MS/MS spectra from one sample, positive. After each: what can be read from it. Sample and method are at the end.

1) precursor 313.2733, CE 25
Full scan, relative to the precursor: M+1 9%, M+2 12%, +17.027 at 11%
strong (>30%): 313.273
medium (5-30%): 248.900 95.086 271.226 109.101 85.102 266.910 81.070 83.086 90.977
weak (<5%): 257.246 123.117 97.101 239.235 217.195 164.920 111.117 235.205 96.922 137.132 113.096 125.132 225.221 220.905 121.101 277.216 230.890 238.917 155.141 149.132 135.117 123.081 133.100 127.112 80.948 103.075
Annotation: The ion is C19H37O3+. Confidence 1.00. RT 172 s.
Peak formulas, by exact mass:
  m/z 81.070 C6H9+
  m/z 83.086 C6H11+
  m/z 85.102 C6H13+
  m/z 95.086 C7H11+
  m/z 97.101 C7H13+
  m/z 103.075 C5H11O2+
  m/z 109.101 C8H13+
  m/z 111.117 C8H15+
  m/z 113.096 C7H13O+
  m/z 121.101 C9H13+
  m/z 123.081 C8H11O+
  m/z 123.117 C9H15+
  m/z 125.132 C9H17+
  m/z 127.112 C8H15O+
  m/z 133.100 C10H13+
  m/z 135.117 C10H15+
  m/z 137.132 C10H17+
  m/z 149.132 C11H17+
  m/z 217.195 C16H25+
  m/z 225.221 C15H29O+
  m/z 235.205 C16H27O+
  m/z 271.226 C16H31O3+
  m/z 313.273 precursor

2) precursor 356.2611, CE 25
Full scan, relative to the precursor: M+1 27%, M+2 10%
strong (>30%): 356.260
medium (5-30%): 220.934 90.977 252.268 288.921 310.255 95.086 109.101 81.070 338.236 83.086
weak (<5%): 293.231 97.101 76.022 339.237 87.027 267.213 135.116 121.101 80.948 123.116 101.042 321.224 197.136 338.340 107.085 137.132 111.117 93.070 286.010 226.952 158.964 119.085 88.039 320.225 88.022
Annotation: Neutral losses: NH3 to 339.237. Low-mass fragments fit 137.132 C10H17+, 135.116 C10H15+, 111.117 C8H15+, 109.101 C8H13+, 97.101 C7H13+, 95.086 C7H11+, 93.070 C7H9+, 83.086 C6H11+, 81.070 C6H9+. RT 172 s.

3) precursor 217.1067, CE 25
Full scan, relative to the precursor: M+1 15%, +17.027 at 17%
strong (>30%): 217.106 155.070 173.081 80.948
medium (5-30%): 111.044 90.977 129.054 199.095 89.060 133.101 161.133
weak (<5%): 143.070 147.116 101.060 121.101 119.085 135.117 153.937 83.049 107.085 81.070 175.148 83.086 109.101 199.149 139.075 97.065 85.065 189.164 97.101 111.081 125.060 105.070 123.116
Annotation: Likely formula C10H16O5 ([M+H]+, ion C10H17O5+). Confidence 0.79. RT 172 s.
Peak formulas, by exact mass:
  m/z 89.060 C4H9O2+
  m/z 101.060 C5H9O2+
  m/z 111.044 C6H7O2+
  m/z 119.085 C9H11+
  m/z 121.101 C9H13+
  m/z 129.054 C6H9O3+
  m/z 143.070 C7H11O3+
  m/z 155.070 C8H11O3+
  m/z 173.081 C8H13O4+
  m/z 217.106 precursor
Chance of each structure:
  29% Lactone G (AA-DEG), O=C1CCCCC(=O)OCCOCCO1 as [M+H]+
  5% bis(2-hydroxyethyl) hexanedioate, O=C(CCCCC(=O)OCCO)OCCO as [M+H-H2O]+
  66% not listed

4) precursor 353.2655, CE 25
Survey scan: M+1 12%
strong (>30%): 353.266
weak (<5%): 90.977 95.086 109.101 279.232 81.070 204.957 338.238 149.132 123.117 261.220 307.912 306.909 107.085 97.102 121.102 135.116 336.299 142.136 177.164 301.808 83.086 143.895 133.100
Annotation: Low-mass fragments fit 149.132 C11H17+, 123.117 C9H15+, 121.102 C9H13+, 109.101 C8H13+, 97.102 C7H13+, 95.086 C7H11+, 83.086 C6H11+, 81.070 C6H9+. RT 177 s.

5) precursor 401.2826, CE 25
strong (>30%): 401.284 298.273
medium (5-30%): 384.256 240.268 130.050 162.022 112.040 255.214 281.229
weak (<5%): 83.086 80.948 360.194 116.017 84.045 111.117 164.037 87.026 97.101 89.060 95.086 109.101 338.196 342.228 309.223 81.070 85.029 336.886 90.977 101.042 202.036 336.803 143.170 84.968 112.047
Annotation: Likely formula C21H40N2O3S ([M+H]+, ion C21H41N2O3S+). Confidence 0.79. RT 178 s.
Peak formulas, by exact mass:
  m/z 81.070 C6H9+
  m/z 83.086 C6H11+
  m/z 84.045 C4H6NO+
  m/z 85.029 C4H5O2+
  m/z 87.026 C4H7S+
  m/z 95.086 C7H11+
  m/z 97.101 C7H13+
  m/z 101.042 C5H9S+
  m/z 109.101 C8H13+
  m/z 111.117 C8H15+
  m/z 112.040 C5H6NO2+
  m/z 116.017 C4H6NOS+
  m/z 130.050 C5H8NO3+
  m/z 162.022 C5H8NO3S+
  m/z 240.268 C16H34N+
  m/z 255.214 C16H31S+
  m/z 281.229 C18H33S+
  m/z 298.273 C18H36NO2+
  m/z 384.256 C21H38NO3S+
  m/z 401.284 precursor
Chance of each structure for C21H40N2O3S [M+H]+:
  21% CCCCCCCCCCCCCCCC1NC(C(=O)NCC(=O)O)CS1 (in silico)
  79% not listed

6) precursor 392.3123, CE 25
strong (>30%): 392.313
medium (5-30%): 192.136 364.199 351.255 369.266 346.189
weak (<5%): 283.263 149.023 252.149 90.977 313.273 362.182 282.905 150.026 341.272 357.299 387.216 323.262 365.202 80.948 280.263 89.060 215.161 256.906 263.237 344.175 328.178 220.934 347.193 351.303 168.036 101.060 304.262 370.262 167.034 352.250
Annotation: Best ion formula, uncertain: C22H43NNaO3+. This ion alone may not settle the call. RT 178 s.

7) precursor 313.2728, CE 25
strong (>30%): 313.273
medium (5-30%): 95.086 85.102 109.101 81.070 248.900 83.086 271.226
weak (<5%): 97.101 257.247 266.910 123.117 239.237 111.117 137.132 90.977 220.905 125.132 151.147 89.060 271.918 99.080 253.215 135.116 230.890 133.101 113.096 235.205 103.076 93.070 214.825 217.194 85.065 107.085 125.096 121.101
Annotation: Likely the lipid MG 16:0 (C19H38O4, [M+H-H2O]+). Confidence 0.79. RT 178 s.
Peak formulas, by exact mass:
  m/z 81.070 C6H9+
  m/z 83.086 C6H11+
  m/z 85.065 C5H9O+
  m/z 85.102 C6H13+
  m/z 93.070 C7H9+
  m/z 95.086 C7H11+
  m/z 97.101 C7H13+
  m/z 99.080 C6H11O+
  m/z 103.076 C5H11O2+
  m/z 107.085 C8H11+
  m/z 109.101 C8H13+
  m/z 111.117 C8H15+
  m/z 113.096 C7H13O+
  m/z 121.101 C9H13+
  m/z 123.117 C9H15+
  m/z 125.096 C8H13O+
  m/z 125.132 C9H17+
  m/z 133.101 C10H13+
  m/z 135.116 C10H15+
  m/z 137.132 C10H17+
  m/z 235.205 C16H27O+
  m/z 239.237 C16H31O+
  m/z 257.247 C16H33O2+
  m/z 313.273 precursor

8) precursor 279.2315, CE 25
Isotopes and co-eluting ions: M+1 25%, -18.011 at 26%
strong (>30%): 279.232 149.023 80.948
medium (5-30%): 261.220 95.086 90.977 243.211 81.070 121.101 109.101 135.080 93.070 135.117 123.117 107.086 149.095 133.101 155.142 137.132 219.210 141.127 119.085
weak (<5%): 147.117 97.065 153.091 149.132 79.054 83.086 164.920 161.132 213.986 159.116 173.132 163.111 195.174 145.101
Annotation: The ion is C18H31O2+. RT 180 s.

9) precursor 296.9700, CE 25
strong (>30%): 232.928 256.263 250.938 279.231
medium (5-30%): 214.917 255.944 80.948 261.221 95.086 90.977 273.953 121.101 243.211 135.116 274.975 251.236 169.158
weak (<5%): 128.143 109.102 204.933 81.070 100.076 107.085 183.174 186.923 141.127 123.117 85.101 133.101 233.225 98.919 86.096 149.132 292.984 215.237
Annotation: Low-mass fragments fit 95.086 C7H11+. The spectrum may be mixed. RT 180 s.

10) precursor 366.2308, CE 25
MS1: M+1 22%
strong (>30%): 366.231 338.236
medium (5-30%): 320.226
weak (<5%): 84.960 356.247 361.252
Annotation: Neutral losses: CO to 338.236, CH2O2 to 320.226. Ranked ion formulas (unconfirmed): C17H36NO5S+ (score 0.10, explains 73%). RT 180 s.

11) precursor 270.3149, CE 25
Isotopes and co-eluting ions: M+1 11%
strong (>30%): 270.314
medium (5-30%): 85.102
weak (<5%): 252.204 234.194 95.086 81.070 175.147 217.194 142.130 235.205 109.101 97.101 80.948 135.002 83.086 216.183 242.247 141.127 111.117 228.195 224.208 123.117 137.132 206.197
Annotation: The ion is C18H40N+. RT 180 s.

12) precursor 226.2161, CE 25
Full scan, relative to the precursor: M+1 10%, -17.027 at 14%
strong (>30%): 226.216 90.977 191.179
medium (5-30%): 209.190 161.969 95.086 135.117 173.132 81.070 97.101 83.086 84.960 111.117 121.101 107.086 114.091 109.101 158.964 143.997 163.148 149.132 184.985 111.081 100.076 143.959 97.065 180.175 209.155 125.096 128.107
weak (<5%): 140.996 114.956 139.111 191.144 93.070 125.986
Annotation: Best ion formula, uncertain: C14H28NO+. Confidence 0.88. RT 181 s.
Peak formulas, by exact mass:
  m/z 81.070 C6H9+
  m/z 83.086 C6H11+
  m/z 93.070 C7H9+
  m/z 95.086 C7H11+
  m/z 97.065 C6H9O+
  m/z 97.101 C7H13+
  m/z 100.076 C5H10NO+
  m/z 107.086 C8H11+
  m/z 109.101 C8H13+
  m/z 111.081 C7H11O+
  m/z 111.117 C8H15+
  m/z 114.091 C6H12NO+
  m/z 121.101 C9H13+
  m/z 125.096 C8H13O+
  m/z 128.107 C7H14NO+
  m/z 139.111 C9H15O+
  m/z 149.132 C11H17+
  m/z 163.148 C12H19+
  m/z 180.175 C12H22N+
  m/z 191.179 C14H23+
  m/z 209.190 C14H25O+
  m/z 226.216 precursor

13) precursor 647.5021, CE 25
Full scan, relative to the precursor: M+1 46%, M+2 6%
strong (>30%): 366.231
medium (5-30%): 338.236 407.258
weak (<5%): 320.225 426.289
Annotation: Ranked ion formulas (unconfirmed): C35H71N2O6S+ (score 0.10, explains 100%). RT 181 s.

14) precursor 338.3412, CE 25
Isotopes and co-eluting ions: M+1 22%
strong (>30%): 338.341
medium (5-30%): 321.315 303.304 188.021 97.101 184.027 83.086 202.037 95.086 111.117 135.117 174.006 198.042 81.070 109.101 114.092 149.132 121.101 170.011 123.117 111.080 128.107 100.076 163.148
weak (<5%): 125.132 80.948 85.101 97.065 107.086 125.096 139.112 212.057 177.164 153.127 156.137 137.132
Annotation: Likely the lipid FA 22:1 amide (C22H43NO, [M+H]+). Confidence 0.75. RT 183 s.
Peak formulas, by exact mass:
  m/z 81.070 C6H9+
  m/z 83.086 C6H11+
  m/z 85.101 C6H13+
  m/z 95.086 C7H11+
  m/z 97.065 C6H9O+
  m/z 97.101 C7H13+
  m/z 100.076 C5H10NO+
  m/z 107.086 C8H11+
  m/z 109.101 C8H13+
  m/z 111.080 C7H11O+
  m/z 111.117 C8H15+
  m/z 114.092 C6H12NO+
  m/z 121.101 C9H13+
  m/z 123.117 C9H15+
  m/z 125.096 C8H13O+
  m/z 125.132 C9H17+
  m/z 128.107 C7H14NO+
  m/z 135.117 C10H15+
  m/z 137.132 C10H17+
  m/z 139.112 C9H15O+
  m/z 149.132 C11H17+
  m/z 153.127 C10H17O+
  m/z 163.148 C12H19+
  m/z 177.164 C13H21+
  m/z 303.304 C22H39+
  m/z 321.315 C22H41O+
  m/z 338.341 precursor

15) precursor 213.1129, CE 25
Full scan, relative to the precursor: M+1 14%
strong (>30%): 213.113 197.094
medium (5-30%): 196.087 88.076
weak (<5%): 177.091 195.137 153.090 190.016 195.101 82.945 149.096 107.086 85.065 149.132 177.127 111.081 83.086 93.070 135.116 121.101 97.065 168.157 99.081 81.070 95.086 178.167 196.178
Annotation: Likely formula C12H12N4 ([M+H]+, ion C12H13N4+). Confidence 0.86. RT 183 s.
Peak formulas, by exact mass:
  m/z 196.087 C12H10N3+
  m/z 197.094 C12H11N3+•
  m/z 213.113 precursor
Chance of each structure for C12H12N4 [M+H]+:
  13% carbazole-3,6,9-triamine, Nc1ccc2c(c1)c1cc(N)ccc1n2N
  10% carbazole-2,7,9-triamine, Nc1ccc2c3ccc(N)cc3n(N)c2c1
  5% 5,10-dihydrophenazine-2,8-diamine, Nc1ccc2c(c1)Nc1cc(N)ccc1N2
  5% biphenylene-2,3,6,7-tetramine, Nc1cc2c(cc1N)-c1cc(N)c(N)cc1-2
  67% not listed

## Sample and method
Organism: Homo sapiens
MS platform: ABI Sciex 6600 TripleTOF
Genotype: wild type
Strain: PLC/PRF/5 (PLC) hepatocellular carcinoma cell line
Material: Cultured cells
Sample: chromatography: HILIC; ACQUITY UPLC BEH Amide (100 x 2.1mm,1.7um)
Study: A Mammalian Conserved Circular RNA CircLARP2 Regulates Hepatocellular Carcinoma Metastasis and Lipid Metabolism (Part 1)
